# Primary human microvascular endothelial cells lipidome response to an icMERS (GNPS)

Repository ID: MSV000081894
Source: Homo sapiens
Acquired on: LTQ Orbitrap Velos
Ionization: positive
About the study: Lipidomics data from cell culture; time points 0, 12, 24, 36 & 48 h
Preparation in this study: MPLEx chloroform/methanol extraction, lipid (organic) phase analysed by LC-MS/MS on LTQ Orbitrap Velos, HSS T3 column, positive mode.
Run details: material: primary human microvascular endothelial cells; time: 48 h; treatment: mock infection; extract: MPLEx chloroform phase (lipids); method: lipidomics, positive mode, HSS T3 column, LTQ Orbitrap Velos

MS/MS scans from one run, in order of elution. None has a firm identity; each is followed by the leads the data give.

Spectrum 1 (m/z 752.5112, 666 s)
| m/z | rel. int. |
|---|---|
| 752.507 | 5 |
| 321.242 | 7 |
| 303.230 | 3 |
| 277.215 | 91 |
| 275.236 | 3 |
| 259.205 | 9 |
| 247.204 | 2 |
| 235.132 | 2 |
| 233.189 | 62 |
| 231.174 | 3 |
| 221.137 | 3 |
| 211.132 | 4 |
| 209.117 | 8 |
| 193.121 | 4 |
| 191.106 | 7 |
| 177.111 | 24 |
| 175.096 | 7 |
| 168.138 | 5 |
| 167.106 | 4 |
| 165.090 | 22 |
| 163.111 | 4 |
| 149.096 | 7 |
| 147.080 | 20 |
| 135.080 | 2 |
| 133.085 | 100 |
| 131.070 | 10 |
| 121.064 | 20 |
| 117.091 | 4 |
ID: Low-mass fragments fit 131.070 C6H11O3+.

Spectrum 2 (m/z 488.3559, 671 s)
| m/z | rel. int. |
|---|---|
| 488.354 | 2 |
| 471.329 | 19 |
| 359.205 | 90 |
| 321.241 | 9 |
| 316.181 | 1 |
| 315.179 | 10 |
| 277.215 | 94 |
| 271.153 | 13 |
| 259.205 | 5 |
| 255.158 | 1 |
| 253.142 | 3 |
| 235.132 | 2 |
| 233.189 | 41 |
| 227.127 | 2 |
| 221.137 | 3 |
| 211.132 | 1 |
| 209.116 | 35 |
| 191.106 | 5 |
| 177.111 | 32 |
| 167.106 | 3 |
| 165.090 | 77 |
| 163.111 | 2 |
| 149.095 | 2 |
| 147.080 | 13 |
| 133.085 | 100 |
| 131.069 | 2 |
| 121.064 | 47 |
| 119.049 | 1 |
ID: No annotation.

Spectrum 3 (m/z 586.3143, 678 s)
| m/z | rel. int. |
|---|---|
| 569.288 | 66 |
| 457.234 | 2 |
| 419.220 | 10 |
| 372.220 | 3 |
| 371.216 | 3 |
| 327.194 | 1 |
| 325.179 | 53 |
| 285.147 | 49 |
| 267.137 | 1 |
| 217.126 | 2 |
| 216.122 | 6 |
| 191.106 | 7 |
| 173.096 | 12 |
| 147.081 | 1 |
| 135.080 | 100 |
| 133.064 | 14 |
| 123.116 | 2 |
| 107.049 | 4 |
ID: Unknown.

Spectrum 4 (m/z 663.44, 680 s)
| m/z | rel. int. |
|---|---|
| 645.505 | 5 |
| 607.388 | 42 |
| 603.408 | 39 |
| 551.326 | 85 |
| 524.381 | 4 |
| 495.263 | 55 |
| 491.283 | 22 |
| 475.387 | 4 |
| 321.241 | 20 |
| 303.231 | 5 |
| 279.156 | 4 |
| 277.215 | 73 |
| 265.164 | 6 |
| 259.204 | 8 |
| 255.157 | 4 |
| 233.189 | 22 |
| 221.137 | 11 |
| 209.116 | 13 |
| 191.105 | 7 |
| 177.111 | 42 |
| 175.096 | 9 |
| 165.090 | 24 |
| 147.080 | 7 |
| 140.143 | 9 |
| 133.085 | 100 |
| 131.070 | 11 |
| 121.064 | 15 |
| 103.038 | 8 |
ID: Low-mass fragments fit 140.143 C9H18N+, 103.038 C4H7O3+.

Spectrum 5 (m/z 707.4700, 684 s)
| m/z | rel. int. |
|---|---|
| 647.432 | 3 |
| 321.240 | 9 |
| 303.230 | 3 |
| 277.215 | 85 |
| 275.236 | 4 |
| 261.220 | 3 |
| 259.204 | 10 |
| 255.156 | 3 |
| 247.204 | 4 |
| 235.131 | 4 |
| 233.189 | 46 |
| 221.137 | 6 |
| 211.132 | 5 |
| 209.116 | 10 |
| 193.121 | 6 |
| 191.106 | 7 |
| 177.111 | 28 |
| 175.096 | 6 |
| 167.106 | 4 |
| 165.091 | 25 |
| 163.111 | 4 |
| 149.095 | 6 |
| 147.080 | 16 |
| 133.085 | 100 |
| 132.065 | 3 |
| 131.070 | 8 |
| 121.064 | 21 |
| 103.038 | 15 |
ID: Low-mass fragments fit 131.070 C6H11O3+, 103.038 C4H7O3+.

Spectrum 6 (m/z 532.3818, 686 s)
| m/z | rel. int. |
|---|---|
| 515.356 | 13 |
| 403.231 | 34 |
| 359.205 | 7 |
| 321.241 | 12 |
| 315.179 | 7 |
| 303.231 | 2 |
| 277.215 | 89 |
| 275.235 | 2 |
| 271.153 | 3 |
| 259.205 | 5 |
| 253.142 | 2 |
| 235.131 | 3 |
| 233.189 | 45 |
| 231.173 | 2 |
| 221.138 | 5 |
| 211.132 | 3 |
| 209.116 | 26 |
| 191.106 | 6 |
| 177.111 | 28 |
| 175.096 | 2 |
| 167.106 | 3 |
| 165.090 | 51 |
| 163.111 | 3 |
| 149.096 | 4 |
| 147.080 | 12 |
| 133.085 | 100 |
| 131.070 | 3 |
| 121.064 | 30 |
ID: No annotation.

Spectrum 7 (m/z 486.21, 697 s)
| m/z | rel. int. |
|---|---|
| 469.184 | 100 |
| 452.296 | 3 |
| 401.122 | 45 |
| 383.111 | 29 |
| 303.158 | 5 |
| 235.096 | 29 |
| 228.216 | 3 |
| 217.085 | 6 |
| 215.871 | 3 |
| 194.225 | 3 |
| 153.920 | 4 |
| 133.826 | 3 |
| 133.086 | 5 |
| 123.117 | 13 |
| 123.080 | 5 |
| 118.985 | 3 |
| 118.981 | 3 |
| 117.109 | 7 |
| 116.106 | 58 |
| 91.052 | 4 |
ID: Low-mass fragments fit 123.117 C9H15+, 123.080 C8H11O+.

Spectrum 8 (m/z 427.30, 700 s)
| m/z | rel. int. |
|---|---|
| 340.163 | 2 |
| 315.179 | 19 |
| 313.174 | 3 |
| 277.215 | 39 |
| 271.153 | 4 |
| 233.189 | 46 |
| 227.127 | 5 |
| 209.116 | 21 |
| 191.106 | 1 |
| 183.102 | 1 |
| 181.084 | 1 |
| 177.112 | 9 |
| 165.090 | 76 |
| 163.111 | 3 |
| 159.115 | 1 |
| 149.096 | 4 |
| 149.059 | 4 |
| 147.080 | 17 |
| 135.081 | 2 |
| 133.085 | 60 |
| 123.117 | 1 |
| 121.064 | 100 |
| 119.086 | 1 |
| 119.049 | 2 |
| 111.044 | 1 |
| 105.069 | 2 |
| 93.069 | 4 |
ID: Unassigned.

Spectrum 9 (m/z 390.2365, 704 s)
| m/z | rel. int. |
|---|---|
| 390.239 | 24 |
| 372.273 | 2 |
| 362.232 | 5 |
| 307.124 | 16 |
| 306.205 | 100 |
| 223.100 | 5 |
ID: Not annotated.

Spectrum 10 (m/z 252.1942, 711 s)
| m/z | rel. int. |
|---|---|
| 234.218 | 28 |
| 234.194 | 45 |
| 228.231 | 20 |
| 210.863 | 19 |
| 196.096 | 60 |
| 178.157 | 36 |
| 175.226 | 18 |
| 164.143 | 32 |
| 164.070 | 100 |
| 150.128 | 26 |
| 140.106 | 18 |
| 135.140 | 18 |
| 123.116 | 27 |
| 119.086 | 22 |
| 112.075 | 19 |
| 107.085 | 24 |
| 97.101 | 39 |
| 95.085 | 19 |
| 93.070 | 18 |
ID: Low-mass fragments fit 164.143 C11H18N+, 123.116 C9H15+, 119.086 C9H11+, 107.085 C8H11+, 97.101 C7H13+, 95.085 C7H11+, 93.070 C7H9+.

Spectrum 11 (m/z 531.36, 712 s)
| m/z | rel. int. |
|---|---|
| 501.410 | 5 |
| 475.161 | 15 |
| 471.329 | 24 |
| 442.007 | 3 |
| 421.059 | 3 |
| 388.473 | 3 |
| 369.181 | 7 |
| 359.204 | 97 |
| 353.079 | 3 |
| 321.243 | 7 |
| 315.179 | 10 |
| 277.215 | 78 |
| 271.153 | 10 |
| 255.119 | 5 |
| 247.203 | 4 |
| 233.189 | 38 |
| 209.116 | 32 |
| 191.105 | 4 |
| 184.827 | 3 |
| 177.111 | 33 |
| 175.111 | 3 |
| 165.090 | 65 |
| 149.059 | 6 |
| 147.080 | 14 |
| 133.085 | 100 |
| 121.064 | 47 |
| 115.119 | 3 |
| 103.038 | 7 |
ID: Low-mass fragments fit 103.038 C4H7O3+.

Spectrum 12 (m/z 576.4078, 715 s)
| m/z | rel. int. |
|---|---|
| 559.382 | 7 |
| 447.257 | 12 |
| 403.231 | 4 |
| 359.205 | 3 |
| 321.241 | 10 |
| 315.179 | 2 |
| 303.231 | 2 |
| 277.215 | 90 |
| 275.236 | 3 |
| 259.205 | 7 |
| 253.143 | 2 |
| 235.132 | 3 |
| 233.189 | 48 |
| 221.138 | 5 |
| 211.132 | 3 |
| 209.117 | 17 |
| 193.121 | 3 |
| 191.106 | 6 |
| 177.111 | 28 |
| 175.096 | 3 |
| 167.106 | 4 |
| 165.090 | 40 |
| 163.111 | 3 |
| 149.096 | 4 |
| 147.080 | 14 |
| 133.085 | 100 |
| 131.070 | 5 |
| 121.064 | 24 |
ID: Low-mass fragments fit 131.070 C6H11O3+.

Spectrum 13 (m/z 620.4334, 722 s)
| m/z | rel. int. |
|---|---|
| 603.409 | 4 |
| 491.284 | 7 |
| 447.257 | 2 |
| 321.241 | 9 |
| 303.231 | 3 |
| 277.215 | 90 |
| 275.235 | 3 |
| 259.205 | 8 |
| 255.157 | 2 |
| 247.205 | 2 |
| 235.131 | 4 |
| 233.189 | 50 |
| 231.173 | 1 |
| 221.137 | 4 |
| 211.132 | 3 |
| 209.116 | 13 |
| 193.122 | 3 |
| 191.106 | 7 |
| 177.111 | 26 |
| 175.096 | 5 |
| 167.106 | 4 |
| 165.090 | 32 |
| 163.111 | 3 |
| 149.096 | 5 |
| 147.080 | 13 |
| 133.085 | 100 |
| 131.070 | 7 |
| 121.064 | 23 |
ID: Low-mass fragments fit 149.096 C10H13O+, 131.070 C6H11O3+.

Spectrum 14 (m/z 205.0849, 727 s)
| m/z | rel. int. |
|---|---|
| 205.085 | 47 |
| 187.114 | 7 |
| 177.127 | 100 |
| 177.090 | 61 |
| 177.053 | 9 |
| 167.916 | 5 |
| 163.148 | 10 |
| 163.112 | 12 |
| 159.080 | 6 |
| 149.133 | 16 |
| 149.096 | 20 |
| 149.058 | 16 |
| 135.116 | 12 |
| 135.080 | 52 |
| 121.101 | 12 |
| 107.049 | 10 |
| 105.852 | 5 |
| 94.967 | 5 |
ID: Low-mass fragments fit 149.096 C10H13O+, 121.101 C9H13+.

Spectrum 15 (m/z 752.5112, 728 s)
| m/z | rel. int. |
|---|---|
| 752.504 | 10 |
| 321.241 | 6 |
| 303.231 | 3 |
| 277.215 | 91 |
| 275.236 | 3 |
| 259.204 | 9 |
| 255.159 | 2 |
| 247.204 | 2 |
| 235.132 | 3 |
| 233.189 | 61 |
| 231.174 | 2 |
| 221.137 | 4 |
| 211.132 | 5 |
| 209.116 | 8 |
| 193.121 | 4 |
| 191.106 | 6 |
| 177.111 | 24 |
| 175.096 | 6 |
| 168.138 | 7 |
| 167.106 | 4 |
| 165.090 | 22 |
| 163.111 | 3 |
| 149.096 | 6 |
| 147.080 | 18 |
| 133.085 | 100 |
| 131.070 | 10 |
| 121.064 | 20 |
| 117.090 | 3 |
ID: Low-mass fragments fit 149.096 C10H13O+.

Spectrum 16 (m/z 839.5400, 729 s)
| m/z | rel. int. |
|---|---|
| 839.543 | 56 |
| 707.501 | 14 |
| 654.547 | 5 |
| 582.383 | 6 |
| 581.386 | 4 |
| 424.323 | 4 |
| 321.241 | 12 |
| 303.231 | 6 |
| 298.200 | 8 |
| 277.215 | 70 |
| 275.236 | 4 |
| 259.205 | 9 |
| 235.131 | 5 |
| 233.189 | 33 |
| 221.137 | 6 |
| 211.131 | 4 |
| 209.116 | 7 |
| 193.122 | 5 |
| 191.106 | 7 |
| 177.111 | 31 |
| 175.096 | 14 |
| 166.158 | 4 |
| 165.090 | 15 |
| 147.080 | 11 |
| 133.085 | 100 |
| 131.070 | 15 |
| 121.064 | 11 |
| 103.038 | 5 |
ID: Low-mass fragments fit 131.070 C6H11O3+, 103.038 C4H7O3+.

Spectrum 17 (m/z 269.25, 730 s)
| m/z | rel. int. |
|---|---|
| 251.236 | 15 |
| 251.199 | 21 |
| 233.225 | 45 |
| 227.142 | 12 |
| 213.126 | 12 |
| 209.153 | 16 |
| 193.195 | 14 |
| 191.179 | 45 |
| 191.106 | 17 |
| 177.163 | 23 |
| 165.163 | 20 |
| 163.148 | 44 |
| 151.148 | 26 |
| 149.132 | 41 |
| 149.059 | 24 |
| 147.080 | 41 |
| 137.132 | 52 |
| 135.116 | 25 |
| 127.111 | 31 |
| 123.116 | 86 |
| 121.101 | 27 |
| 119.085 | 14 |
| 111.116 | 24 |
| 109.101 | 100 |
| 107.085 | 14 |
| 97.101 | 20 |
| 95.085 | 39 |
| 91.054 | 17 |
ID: Not annotated.

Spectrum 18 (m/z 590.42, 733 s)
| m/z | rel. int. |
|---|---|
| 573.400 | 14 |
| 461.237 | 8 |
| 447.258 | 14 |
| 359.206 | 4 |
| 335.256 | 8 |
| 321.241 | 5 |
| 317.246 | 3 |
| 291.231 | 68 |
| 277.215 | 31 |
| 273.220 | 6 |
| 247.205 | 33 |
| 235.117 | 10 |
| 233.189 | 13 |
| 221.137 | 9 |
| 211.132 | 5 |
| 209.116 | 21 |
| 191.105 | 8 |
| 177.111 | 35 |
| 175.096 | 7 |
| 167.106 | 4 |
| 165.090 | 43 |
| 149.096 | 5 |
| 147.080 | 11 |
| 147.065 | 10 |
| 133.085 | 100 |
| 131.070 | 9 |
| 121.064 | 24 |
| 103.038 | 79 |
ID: Low-mass fragments fit 131.070 C6H11O3+, 103.038 C4H7O3+.

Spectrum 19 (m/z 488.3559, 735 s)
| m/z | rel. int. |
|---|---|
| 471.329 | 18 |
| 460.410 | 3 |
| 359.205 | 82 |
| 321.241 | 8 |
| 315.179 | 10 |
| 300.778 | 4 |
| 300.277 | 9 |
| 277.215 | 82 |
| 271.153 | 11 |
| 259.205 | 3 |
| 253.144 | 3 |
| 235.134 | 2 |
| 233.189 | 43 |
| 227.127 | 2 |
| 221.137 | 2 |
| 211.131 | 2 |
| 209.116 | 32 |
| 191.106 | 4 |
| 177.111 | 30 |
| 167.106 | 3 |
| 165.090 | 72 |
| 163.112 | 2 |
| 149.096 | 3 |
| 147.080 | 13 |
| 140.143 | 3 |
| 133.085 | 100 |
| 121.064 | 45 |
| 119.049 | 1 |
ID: No confident match or formula.
